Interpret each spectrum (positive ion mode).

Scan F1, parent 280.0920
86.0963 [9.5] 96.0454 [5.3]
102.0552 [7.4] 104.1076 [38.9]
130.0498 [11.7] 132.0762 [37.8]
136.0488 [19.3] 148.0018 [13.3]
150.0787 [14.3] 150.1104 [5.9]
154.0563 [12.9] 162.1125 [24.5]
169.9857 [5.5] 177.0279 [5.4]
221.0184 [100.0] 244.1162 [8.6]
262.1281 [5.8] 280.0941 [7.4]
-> Losses from the precursor: C3H9N to 221.0184. Main product ions: 221.0184 C5H11NaO6P+, 162.1125 C7H16NO3+, 130.0498 C5H8NO3+, 104.1076 C5H14NO+, 102.0552 C4H8NO2+, 86.0963 C5H12N+. [M+Na]+ of C8H20NO6P, probably Glycero-3-phosphocholine, C[N+](C)(C)CCOP(=O)([O-])OCC(O)CO. Eluted at 0.3 min.
Structure candidates for C8H20NO6P [M+Na]+, most likely first: Glycero-3-phosphocholine, C[N+](C)(C)CCOP(=O)([O-])OCC(O)CO 89%; other 11%

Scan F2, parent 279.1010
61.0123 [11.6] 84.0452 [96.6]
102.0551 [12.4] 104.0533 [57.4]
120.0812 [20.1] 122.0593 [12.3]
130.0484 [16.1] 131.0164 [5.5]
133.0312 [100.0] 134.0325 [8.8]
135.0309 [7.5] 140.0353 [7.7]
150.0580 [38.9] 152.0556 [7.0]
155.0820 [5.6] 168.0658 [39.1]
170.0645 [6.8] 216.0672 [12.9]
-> Losses from the precursor: C5H7NO3 to 150.0580. [M+H]+ of C10H18N2O5S, probably gamma-Glutamylmethionine, CSCCC(NC(=O)CCC(N)C(=O)O)C(=O)O. Eluted at 0.5 min.
Structure candidates for C10H18N2O5S [M+H]+, most likely first: gamma-Glutamylmethionine, CSCCC(NC(=O)CCC(N)C(=O)O)C(=O)O 77%; other 23%

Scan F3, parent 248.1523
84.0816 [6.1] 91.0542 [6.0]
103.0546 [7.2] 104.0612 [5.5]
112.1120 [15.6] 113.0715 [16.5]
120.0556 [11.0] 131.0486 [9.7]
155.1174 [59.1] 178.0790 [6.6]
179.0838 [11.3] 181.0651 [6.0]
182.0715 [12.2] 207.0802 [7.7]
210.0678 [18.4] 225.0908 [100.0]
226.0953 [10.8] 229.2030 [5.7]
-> Small ions: 155.1174 C8H15N2O+, 120.0556 C6H6N3+, 112.1120 C7H14N+. Formula: undetermined. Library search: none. Eluted at 2.9 min.

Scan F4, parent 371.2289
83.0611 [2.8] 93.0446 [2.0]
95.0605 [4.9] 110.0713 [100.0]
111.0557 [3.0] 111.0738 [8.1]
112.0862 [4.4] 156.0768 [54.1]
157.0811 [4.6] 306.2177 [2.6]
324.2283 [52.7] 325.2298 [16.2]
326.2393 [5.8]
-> Best ion formula, uncertain: C17H31N4O5+. Another ion of the same compound would help confirm this. Eluted at 2.9 min.

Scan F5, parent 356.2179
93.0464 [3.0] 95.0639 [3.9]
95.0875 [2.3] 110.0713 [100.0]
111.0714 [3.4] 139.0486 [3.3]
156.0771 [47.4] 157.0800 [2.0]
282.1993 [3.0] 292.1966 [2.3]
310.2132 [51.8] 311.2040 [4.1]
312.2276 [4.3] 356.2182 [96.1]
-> C17H30N3O5+; most likely C17H29N3O5 as [M+H]+. No structure assigned. Class: Carboxylic acids and derivatives. A better scan would help confirm this. Eluted at 2.3 min.

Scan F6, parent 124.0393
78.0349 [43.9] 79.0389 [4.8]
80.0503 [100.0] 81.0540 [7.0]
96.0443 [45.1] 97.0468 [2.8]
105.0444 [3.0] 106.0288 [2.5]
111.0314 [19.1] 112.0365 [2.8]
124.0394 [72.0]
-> Losses from the precursor: CO to 96.0443, CO2 to 80.0503. [M+H]+ of C6H5NO2, probably nicotinic acid, O=C(O)c1cccnc1. A better scan would help confirm this. Eluted at 0.3 min.
Structure candidates for C6H5NO2 [M+H]+, most likely first: nicotinic acid, O=C(O)c1cccnc1 77%; 1,4-dihydrofuro[3,4-b]pyrrol-6-one, O=C1OCc2cc[nH]c21 4%; other 19%

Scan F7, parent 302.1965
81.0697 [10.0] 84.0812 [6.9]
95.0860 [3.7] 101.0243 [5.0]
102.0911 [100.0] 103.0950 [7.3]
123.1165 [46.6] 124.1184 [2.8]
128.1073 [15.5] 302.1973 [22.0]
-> Fragment formulas: 128.1073 C7H14NO+, 123.1165 C9H15+, 102.0911 C5H12NO+, 84.0812 C5H10N+, 81.0697 C6H9+. [M+H]+ of C15H27NO5; best candidate, uncertain: CC1(C)CC(OC(=O)CCC(=O)O)CC(C)(C)N1CCO. Eluted at 0.9 min.
Structure candidates for C15H27NO5 [M+H]+, most likely first: CC1(C)CC(OC(=O)CCC(=O)O)CC(C)(C)N1CCO 66%; CC1(C)CC(O)CC(C)(C)N1CCOC(=O)CCC(=O)O 5%; CCON1C(C)(C)CC(OC(=O)CCC(=O)O)CC1(C)C 4%; CC(O)N1C(C)(C)CC(OC(=O)CCC(=O)O)CC1(C)C 3%; other 22%

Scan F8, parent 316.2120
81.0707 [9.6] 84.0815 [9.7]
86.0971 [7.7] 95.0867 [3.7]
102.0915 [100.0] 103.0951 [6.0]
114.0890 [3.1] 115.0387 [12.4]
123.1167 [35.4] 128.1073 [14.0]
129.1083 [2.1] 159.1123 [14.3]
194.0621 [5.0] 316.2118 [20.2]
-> Best ion formula, uncertain: C16H30NO5+. The call may need more than this one scan. Eluted at 2.4 min.
Structure candidates for C16H29NO5 [M+H]+, most likely first: COC(=O)CCC(=O)OCCN1C(C)(C)CC(O)CC1(C)C 20%; C=C(CC(=O)OC)OOCCN1C(C)(C)CC(O)CC1(C)C 9%; COC(=O)CCC(=O)OCCN1C(C)(C)CCC(O)C1(C)C 3%; other 68%

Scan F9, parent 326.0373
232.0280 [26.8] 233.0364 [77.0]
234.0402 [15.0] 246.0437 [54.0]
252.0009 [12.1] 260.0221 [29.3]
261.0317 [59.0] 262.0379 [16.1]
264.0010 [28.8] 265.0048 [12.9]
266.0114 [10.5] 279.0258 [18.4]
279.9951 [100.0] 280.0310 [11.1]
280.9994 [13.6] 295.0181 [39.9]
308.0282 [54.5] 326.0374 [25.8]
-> Losses from the precursor: CH2O2 to 280.0310, C2H6O to 279.9951. Peaks explained: 279.9951 C9H6N5O2S2+, 264.0010 C9H6N5OS2+, 246.0437 C10H8N5OS+. [M+H]+ of C11H11N5O3S2, probably Urothion, CSc1c(C(O)CO)sc2nc3nc(N)[nH]c(=O)c3nc12. Eluted at 1.6 min.
Structure candidates for C11H11N5O3S2 [M+H]+, most likely first: Urothion, CSc1c(C(O)CO)sc2nc3nc(N)[nH]c(=O)c3nc12 78%; other 22%

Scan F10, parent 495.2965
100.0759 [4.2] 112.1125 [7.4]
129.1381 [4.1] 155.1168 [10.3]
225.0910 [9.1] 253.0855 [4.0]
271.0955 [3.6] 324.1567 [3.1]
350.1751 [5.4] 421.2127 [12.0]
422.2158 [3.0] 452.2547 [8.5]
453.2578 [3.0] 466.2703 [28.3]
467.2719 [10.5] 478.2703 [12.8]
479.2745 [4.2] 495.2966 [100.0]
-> Fragment formulas: 478.2703 C28H36N3O4+, 466.2703 C27H36N3O4+, 452.2547 C26H34N3O4+, 421.2127 C25H29N2O4+, 225.0910 C15H13O2+, 155.1168 C8H15N2O+. C28H39N4O4+; most likely C28H38N4O4 as [M+H]+. No structure assigned. Class: Macrolactams. Eluted at 2.9 min.
Structure candidates for C28H38N4O4 [M+H]+, most likely first: O=C1CC2NCCCNCCCCN(CCCN1)C(=O)CCc1ccc(O)c(c1)Oc1ccc2cc1 (in silico) 17%; other 83%

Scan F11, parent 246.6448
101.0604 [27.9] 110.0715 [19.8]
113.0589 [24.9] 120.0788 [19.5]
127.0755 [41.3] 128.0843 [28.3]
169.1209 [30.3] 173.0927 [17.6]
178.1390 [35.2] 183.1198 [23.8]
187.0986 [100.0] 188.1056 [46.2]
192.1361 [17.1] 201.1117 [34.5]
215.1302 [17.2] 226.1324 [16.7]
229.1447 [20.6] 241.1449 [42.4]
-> Formula: undetermined. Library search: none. Eluted at 2.6 min.

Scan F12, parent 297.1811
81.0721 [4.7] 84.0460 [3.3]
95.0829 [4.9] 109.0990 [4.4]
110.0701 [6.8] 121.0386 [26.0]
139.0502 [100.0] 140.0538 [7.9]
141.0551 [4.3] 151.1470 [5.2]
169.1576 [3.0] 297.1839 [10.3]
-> Best ion formula, uncertain: C15H25N2O4+. The call may need more than this one scan. Eluted at 3.1 min.

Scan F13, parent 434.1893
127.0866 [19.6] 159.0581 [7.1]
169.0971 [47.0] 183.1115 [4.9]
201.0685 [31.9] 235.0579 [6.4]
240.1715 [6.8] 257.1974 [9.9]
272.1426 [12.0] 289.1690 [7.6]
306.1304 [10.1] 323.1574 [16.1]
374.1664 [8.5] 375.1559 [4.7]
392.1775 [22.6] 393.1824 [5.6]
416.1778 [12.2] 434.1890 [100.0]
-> Losses from the precursor: H2O to 416.1778, C2H2O to 392.1775, C2H4O2 to 374.1664. Fragments: 416.1778 C17H30N5O3S2+, 392.1775 C15H30N5O3S2+, 306.1304 C12H24N3O2S2+, 272.1426 C12H22N3O2S+, 169.0971 C8H13N2O2+, 127.0866 C6H11N2O+. C17H32N5O4S2+; most likely C17H31N5O4S2 as [M+H]+. No structure assigned. Eluted at 0.5 min.

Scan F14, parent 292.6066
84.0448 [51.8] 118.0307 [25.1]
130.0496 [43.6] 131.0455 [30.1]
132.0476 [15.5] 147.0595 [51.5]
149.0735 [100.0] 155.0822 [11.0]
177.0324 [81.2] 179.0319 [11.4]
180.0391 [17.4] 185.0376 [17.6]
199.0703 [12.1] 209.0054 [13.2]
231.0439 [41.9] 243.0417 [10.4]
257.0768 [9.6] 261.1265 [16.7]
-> Formula: undetermined. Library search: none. Eluted at 1.8 min.

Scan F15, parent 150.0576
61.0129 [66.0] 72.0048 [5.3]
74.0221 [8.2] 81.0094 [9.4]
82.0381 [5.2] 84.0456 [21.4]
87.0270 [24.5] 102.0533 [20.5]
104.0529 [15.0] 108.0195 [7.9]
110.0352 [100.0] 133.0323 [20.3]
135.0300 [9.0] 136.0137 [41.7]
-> Losses from the precursor: CH2O2 to 104.0529, CH4S to 102.0533. Formula: undetermined. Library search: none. Eluted at 0.3 min.

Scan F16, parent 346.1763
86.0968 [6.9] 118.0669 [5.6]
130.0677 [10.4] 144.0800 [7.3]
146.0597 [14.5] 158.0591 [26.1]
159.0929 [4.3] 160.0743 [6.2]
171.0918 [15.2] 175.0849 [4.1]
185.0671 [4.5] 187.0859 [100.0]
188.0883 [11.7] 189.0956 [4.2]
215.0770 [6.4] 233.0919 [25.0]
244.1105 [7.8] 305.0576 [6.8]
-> C18H24N3O4+; most likely C18H23N3O4 as [M+H]+. No structure assigned. Class: Carboxylic acids and derivatives. Eluted at 1.5 min.

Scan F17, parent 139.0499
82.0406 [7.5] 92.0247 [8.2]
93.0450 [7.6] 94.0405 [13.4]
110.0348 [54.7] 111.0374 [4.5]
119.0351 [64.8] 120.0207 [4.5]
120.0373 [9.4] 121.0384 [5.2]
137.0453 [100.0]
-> C6H7N2O2+; most likely C6H6N2O2 as [M+H]+. No structure assigned. Some main peaks are unassigned, so the spectrum may be mixed. Eluted at 0.3 min.

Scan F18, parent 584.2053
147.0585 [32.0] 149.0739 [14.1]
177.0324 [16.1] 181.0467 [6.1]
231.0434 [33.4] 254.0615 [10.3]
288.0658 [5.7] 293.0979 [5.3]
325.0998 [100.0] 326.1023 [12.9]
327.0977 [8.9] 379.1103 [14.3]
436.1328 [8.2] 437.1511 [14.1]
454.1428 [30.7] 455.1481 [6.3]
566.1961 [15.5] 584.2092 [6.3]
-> Peaks explained: 379.1103 C13H23N4O5S2+, 149.0739 C5H13N2OS+, 147.0585 C5H11N2OS+. Best ion formula, uncertain: C21H38N5O10S2+. Eluted at 1.8 min.

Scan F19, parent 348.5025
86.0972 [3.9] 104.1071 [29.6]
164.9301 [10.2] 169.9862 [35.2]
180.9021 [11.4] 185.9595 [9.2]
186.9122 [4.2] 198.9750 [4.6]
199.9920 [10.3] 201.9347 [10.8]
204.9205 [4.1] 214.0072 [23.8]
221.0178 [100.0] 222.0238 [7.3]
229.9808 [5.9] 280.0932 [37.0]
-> Reads as inorganic or metal-containing ion. A better scan would help confirm this. Eluted at 0.2 min.

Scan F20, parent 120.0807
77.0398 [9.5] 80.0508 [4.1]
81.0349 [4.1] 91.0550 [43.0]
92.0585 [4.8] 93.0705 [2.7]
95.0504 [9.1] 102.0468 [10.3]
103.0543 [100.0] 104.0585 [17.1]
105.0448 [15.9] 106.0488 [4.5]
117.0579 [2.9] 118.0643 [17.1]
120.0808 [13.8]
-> Losses from the precursor: NH3 to 103.0543. Ion formula C8H10N+; adduct and structure open. A better scan would help confirm this. Eluted at 0.5 min.

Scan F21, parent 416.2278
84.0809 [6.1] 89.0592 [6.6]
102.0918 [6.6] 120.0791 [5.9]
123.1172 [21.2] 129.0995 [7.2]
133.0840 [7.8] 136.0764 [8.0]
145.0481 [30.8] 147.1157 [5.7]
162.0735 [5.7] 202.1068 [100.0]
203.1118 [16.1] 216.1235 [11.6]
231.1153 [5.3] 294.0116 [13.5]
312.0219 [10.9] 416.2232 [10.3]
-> C20H34NO8+; most likely C20H33NO8 as [M+H]+. No structure assigned. A better scan would help confirm this. Eluted at 3.0 min.

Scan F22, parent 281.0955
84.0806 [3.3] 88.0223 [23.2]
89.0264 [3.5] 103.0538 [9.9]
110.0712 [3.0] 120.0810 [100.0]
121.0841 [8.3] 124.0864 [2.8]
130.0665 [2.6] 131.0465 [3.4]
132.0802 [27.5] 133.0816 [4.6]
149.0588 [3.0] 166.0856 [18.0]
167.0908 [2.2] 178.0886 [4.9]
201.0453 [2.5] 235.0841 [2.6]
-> Fragment formulas: 132.0802 C9H10N+, 120.0810 C8H10N+. [M+H]+ of C13H16N2O3S; probably 3-phenyl-2-(1,3-thiazolidine-4-carbonylamino)propanoic acid, O=C(O)C(Cc1ccccc1)NC(=O)C1CSCN1 or a near isomer. Class: Carboxylic acids and derivatives. Eluted at 2.8 min.
Structure candidates for C13H16N2O3S [M+H]+, most likely first: 3-phenyl-2-(1,3-thiazolidine-4-carbonylamino)propanoic acid, O=C(O)C(Cc1ccccc1)NC(=O)C1CSCN1 72%; other 28%

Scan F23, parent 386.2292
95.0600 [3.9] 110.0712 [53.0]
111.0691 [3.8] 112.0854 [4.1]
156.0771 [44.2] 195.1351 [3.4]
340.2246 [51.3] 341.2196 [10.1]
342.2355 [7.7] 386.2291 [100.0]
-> Best ion formula, uncertain: C18H32N3O6+. Eluted at 2.0 min.

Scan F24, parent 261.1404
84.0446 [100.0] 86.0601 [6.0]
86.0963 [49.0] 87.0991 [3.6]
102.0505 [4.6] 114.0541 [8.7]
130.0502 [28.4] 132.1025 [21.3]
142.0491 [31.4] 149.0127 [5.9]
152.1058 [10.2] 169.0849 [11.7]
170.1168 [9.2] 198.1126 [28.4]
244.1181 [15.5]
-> Small ions: 86.0963 C5H12N+. Formula: undetermined. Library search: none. Eluted at 1.2 min.

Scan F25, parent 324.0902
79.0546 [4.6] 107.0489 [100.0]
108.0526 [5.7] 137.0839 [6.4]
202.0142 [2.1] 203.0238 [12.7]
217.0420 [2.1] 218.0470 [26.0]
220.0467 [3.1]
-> Best ion formula, uncertain: C15H18NO5S+. Eluted at 3.0 min.

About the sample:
Sample origin: Mus musculus
Mass spectrometer: impact
Preparation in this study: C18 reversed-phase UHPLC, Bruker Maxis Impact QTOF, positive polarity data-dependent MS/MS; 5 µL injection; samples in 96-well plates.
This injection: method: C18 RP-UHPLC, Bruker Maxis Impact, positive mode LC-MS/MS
